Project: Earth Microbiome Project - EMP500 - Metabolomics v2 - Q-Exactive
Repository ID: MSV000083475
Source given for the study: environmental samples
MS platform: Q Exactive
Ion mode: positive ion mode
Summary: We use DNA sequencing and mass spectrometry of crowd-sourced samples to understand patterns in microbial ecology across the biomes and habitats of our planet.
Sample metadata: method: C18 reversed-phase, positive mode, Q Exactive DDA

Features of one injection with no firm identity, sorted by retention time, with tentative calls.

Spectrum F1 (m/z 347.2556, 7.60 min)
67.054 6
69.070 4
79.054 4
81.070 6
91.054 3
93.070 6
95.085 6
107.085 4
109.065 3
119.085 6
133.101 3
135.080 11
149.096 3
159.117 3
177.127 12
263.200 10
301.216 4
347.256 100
A weak lead: FA 18:2;O ethyl ester, C20H36O3, [M+Na]+. Another ion of the same compound would help confirm this.
Assigned peaks: 67.054 = C5H7+; 69.070 = C5H9+; 79.054 = C6H7+; 81.070 = C6H9+; 91.054 = C7H7+; 93.070 = C7H9+; 95.085 = C7H11+; 107.085 = C8H11+; 109.065 = C7H9O+; 119.085 = C9H11+; 133.101 = C10H13+; 135.080 = C9H11O+; 149.096 = C10H13O+ (C10H23NaO2 lost); 159.117 = C12H15+ (C8H21NaO3 lost); 177.127 = C12H17O+ (C8H19NaO2 lost); 263.200 = C17H27O2+ (C3H9NaO lost); 347.256 = precursor

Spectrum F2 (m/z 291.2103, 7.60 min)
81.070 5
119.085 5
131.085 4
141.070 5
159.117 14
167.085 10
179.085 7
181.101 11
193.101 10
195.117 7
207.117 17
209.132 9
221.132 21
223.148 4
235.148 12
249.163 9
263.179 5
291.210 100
Ion formula probably C22H27+.
Assigned peaks: 81.070 = C6H9+; 119.085 = C9H11+ (C13H16 lost); 131.085 = C10H11+ (C12H16 lost); 141.070 = C11H9+ (C11H18 lost); 159.117 = C12H15+ (C10H12 lost); 167.085 = C13H11+ (C9H16 lost); 179.085 = C14H11+ (C8H16 lost); 181.101 = C14H13+ (C8H14 lost); 193.101 = C15H13+ (C7H14 lost); 195.117 = C15H15+ (C7H12 lost); 207.117 = C16H15+ (C6H12 lost); 209.132 = C16H17+ (C6H10 lost); 221.132 = C17H17+ (C5H10 lost); 223.148 = C17H19+ (C5H8 lost); 235.148 = C18H19+ (C4H8 lost); 249.163 = C19H21+ (C3H6 lost); 263.179 = C20H23+ (C2H4 lost); 291.210 = precursor

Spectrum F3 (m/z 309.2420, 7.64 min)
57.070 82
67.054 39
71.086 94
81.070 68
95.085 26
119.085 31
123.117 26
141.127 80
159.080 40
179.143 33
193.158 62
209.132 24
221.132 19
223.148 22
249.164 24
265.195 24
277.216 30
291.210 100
Ion formula C19H33O3+; adduct and structure open.
Assigned peaks: 57.070 = C4H9+; 67.054 = C5H7+; 71.086 = C5H11+; 81.070 = C6H9+; 95.085 = C7H11+; 119.085 = C9H11+ (C10H22O3 lost); 123.117 = C9H15+ (C10H18O3 lost); 141.127 = C9H17O+ (C10H16O2 lost); 159.080 = C11H11O+ (C8H22O2 lost); 179.143 = C12H19O+ (C7H14O2 lost); 193.158 = C13H21O+ (C6H12O2 lost); 277.216 = C18H29O2+ (CH4O lost)

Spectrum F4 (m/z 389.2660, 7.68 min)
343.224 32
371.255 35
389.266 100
Ranked ion formulas (unconfirmed): C22H38NaO4+ (79% of fragment height). Top candidate: [M+Na]+ of C22H38O4. If C22H38NaO4+: fragment formulas: 371.255 C22H36NaO3+, 343.224 C20H32NaO3+. Precursor loses H2O to 371.255, C2H6O to 343.224.

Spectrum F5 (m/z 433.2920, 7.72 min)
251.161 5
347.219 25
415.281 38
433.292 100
C24H42NaO5+; most likely C24H42O5 as [M+Na]+. No structure assigned.
Assigned peaks: 251.161 = C13H24NaO3+ (C11H18O2 lost); 347.219 = C19H32NaO4+ (C5H10O lost); 415.281 = C24H40NaO4+ (H2O lost); 433.292 = precursor

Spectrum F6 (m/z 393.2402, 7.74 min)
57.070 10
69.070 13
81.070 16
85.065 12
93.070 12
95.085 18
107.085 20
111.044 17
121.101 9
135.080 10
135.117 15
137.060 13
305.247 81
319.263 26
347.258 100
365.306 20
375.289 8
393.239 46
Ion formula C19H38O6P+; adduct and structure open. A better scan would help confirm this.

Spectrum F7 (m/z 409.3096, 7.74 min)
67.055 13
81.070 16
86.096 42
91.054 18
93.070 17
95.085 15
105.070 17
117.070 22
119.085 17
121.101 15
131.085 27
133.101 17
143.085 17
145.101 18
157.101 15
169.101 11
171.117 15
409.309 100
By mass alone: 171.117 C13H15+, 169.101 C13H13+, 157.101 C12H13+, 143.085 C11H11+, 133.101 C10H13+, 131.085 C10H11+, 121.101 C9H13+, 119.085 C9H11+, 117.070 C9H9+, 105.070 C8H9+, 95.085 C7H11+, 93.070 C7H9+, 91.054 C7H7+, 86.096 C5H12N+, 81.070 C6H9+, 67.055 C5H7+. Possible markers: 91.054 (benzyl or tropylium), 86.096 (leucine or isoleucine immonium).

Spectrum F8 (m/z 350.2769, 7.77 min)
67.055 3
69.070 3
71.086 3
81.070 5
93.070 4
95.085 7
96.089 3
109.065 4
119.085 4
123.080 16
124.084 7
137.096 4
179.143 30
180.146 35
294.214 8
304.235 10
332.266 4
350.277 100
C22H37O3+; most likely C22H36O3 as [M+H]+. No structure assigned. What was isolated is the M+1 isotope of that ion.

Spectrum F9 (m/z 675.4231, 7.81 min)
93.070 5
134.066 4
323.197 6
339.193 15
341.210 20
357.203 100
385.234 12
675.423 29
C40H60NaO7+; most likely C40H60O7 as [M+Na]+. No structure assigned.
Assigned peaks: 93.070 = C7H9+; 339.193 = C20H28NaO3+; 341.210 = C22H29O3+; 357.203 = C20H30NaO4+; 385.234 = C22H34NaO4+; 675.423 = precursor

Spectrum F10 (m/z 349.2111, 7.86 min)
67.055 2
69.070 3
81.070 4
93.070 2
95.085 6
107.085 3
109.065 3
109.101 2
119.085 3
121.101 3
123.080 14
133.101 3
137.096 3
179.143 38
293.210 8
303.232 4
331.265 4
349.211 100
Ranked ion formulas (unconfirmed): C19H29N2O4+ (90% of fragment height). By mass alone: 137.096 C9H13O+, 133.101 C10H13+, 123.080 C8H11O+, 121.101 C9H13+, 119.085 C9H11+, 109.101 C8H13+, 109.065 C7H9O+, 107.085 C8H11+, 95.085 C7H11+, 93.070 C7H9+, 81.070 C6H9+, 69.070 C5H9+, 67.055 C5H7+.

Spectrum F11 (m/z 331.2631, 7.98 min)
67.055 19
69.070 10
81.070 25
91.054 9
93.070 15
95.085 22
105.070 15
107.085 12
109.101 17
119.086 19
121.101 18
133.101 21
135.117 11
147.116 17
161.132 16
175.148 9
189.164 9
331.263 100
By mass alone: 161.132 C12H17+, 147.116 C11H15+, 135.117 C10H15+, 133.101 C10H13+, 121.101 C9H13+, 119.086 C9H11+, 109.101 C8H13+, 107.085 C8H11+, 105.070 C8H9+, 95.085 C7H11+, 93.070 C7H9+, 91.054 C7H7+, 81.070 C6H9+, 69.070 C5H9+, 67.055 C5H7+. Possible markers: 91.054 (benzyl or tropylium).

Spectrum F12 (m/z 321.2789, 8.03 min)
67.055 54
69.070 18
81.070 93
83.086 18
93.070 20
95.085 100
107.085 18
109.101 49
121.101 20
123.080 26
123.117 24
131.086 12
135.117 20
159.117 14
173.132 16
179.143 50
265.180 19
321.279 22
A weak lead: FA 20:2;O methyl ester, C21H38O3, [M+H-H2O]+.
Assigned peaks: 67.055 = C5H7+; 69.070 = C5H9+; 81.070 = C6H9+; 83.086 = C6H11+; 93.070 = C7H9+; 95.085 = C7H11+; 107.085 = C8H11+; 109.101 = C8H13+; 121.101 = C9H13+; 123.080 = C8H11O+ (C13H26O lost); 123.117 = C9H15+ (C12H22O2 lost); 131.086 = C10H11+ (C11H26O2 lost); 135.117 = C10H15+ (C11H22O2 lost); 159.117 = C12H15+ (C9H22O2 lost); 173.132 = C13H17+ (C8H20O2 lost); 179.143 = C12H19O+ (C9H18O lost); 321.279 = precursor

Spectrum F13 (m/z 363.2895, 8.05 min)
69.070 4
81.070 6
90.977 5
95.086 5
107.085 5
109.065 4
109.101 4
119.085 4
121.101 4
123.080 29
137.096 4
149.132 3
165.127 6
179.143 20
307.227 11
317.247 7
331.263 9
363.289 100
Tentatively methyl 11-(3,4-dimethyl-5-pentylfuran-2-yl)undec-10-enoate, CCCCCc1oc(C=CCCCCCCCCC(=O)OC)c(C)c1C or a related isomer (C23H38O3, [M+H]+). Likely class: Fatty Acyls.
Candidates for C23H38O3 [M+H]+, with the chance of each: methyl 11-(3,4-dimethyl-5-pentylfuran-2-yl)undec-10-enoate, CCCCCc1oc(C=CCCCCCCCCC(=O)OC)c(C)c1C: 0.33; other: 0.67
Assigned peaks: 69.070 = C5H9+; 81.070 = C6H9+; 95.086 = C7H11+; 107.085 = C8H11+; 109.065 = C7H9O+; 109.101 = C8H13+; 119.085 = C9H11+; 121.101 = C9H13+; 123.080 = C8H11O+; 137.096 = C9H13O+; 149.132 = C11H17+; 165.127 = C11H17O+ (C12H22O2 lost); 179.143 = C12H19O+ (C11H20O2 lost); 307.227 = C19H31O3+ (C4H8 lost); 317.247 = C21H33O2+ (C2H6O lost); 331.263 = C22H35O2+ (CH4O lost); 363.289 = precursor

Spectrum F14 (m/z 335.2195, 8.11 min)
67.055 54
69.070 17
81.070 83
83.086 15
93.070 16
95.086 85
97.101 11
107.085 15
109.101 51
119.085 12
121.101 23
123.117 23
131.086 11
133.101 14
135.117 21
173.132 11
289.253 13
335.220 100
C18H32NaO4+; most likely C18H32O4 as [M+Na]+. No structure assigned.
Assigned peaks: 67.055 = C5H7+; 69.070 = C5H9+; 81.070 = C6H9+; 83.086 = C6H11+; 93.070 = C7H9+; 95.086 = C7H11+; 97.101 = C7H13+; 107.085 = C8H11+; 109.101 = C8H13+; 119.085 = C9H11+; 121.101 = C9H13+; 123.117 = C9H15+; 131.086 = C10H11+; 133.101 = C10H13+; 135.117 = C10H15+; 173.132 = C13H17+ (C5H15NaO4 lost); 335.220 = precursor

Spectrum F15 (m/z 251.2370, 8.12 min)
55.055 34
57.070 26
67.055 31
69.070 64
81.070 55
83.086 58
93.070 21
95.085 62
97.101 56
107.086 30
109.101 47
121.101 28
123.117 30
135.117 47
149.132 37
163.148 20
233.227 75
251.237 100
Precursor loses H2O to 233.227. By mass alone: 163.148 C12H19+, 149.132 C11H17+, 135.117 C10H15+, 123.117 C9H15+, 121.101 C9H13+, 109.101 C8H13+, 107.086 C8H11+, 97.101 C7H13+, 95.085 C7H11+, 93.070 C7H9+, 83.086 C6H11+, 81.070 C6H9+, 69.070 C5H9+, 67.055 C5H7+.

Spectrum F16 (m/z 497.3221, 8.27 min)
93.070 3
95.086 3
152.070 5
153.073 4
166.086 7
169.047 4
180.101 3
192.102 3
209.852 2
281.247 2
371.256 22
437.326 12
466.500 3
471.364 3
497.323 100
Ion formula probably C29H46NaO5+. A better scan would help confirm this.
Assigned peaks: 93.070 = C7H9+; 95.086 = C7H11+; 169.047 = C6H10NaO4+; 281.247 = C18H33O2+; 371.256 = C22H36NaO3+ (C7H10O2 lost); 437.326 = C26H45O5+ (C3HNa lost); 497.323 = precursor

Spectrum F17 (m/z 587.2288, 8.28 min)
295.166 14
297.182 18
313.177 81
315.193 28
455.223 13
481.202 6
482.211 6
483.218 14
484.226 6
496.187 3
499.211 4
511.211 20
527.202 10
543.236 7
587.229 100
Ion formula probably C35H31N4O5+. A better scan would help confirm this.

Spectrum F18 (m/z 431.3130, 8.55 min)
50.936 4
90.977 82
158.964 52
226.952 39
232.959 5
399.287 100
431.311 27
Ion formula C25H44NaO4+; adduct and structure open. Another ion of the same compound would help confirm this. Some main peaks are unassigned, so the spectrum may be mixed.

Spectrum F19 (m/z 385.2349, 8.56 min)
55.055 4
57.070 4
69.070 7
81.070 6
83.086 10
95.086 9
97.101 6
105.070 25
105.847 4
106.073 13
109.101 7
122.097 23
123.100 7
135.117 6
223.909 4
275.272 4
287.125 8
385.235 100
Ion formula probably C22H34NaO4+. A better scan would help confirm this.
Assigned peaks: 55.055 = C4H7+; 57.070 = C4H9+; 69.070 = C5H9+; 81.070 = C6H9+; 83.086 = C6H11+; 95.086 = C7H11+; 97.101 = C7H13+; 105.070 = C8H9+; 109.101 = C8H13+; 135.117 = C10H15+; 287.125 = C15H20NaO4+ (C7H14 lost); 385.235 = precursor

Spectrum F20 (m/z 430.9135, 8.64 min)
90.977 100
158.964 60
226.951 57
Likely salt cluster ion: C6H6O12Na7+.

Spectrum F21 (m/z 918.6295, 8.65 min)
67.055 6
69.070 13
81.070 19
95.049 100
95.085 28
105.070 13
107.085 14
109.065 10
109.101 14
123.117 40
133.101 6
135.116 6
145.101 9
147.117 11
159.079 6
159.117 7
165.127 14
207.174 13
By mass alone: 165.127 C11H17O+, 159.117 C12H15+, 147.117 C11H15+, 135.116 C10H15+, 133.101 C10H13+, 123.117 C9H15+, 109.101 C8H13+, 109.065 C7H9O+, 107.085 C8H11+, 105.070 C8H9+, 95.085 C7H11+, 95.049 C6H7O+, 81.070 C6H9+, 69.070 C5H9+, 67.055 C5H7+.

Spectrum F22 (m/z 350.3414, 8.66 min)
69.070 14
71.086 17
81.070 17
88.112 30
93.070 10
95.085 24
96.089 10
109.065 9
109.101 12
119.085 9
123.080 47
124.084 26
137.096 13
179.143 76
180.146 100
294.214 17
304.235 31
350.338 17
Ion formula probably C23H44NO+.
Assigned peaks: 69.070 = C5H9+; 71.086 = C5H11+; 81.070 = C6H9+; 88.112 = C5H14N+; 93.070 = C7H9+; 95.085 = C7H11+; 109.065 = C7H9O+; 109.101 = C8H13+; 119.085 = C9H11+; 123.080 = C8H11O+; 137.096 = C9H13O+; 179.143 = C12H19O+ (C11H25N lost); 350.338 = precursor

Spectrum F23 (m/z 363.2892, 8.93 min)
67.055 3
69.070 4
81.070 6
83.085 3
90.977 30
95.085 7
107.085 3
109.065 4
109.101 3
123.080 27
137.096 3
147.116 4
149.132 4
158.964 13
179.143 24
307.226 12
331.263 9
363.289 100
C23H39O3+; most likely C23H38O3 as [M+H]+. No structure assigned.
Candidates for C23H38O3 [M+H]+, with the chance of each: methyl 11-(3,4-dimethyl-5-pentylfuran-2-yl)undec-10-enoate, CCCCCc1oc(C=CCCCCCCCCC(=O)OC)c(C)c1C: 0.54; other: 0.46
Assigned peaks: 67.055 = C5H7+; 69.070 = C5H9+; 81.070 = C6H9+; 83.085 = C6H11+; 95.085 = C7H11+; 107.085 = C8H11+; 109.065 = C7H9O+; 109.101 = C8H13+; 123.080 = C8H11O+; 137.096 = C9H13O+; 147.116 = C11H15+; 149.132 = C11H17+; 179.143 = C12H19O+ (C11H20O2 lost); 307.226 = C19H31O3+ (C4H8 lost); 331.263 = C22H35O2+ (CH4O lost); 363.289 = precursor

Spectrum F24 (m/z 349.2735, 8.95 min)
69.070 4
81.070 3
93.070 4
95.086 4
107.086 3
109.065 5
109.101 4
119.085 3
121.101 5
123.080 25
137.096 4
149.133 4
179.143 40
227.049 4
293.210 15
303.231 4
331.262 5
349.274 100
C22H37O3+; most likely C22H36O3 as [M+H]+. No structure assigned.
Candidates for C22H36O3 [M+H]+, with the chance of each: 12,15-Epoxy-13,14-dimethyleicosa-10,12,14-trienoic acid, CCCCCc1oc(C=CCCCCCCCCC(=O)O)c(C)c1C: 0.38; other: 0.62
Assigned peaks: 69.070 = C5H9+; 81.070 = C6H9+; 93.070 = C7H9+; 95.086 = C7H11+; 107.086 = C8H11+; 109.065 = C7H9O+; 109.101 = C8H13+; 119.085 = C9H11+; 121.101 = C9H13+; 123.080 = C8H11O+; 137.096 = C9H13O+; 149.133 = C11H17+; 179.143 = C12H19O+ (C10H18O2 lost); 303.231 = C20H31O2+ (C2H6O lost); 331.262 = C22H35O2+ (H2O lost); 349.274 = precursor

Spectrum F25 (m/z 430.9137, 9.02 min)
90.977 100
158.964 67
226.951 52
Likely salt cluster ion: C6H6O12Na7+.
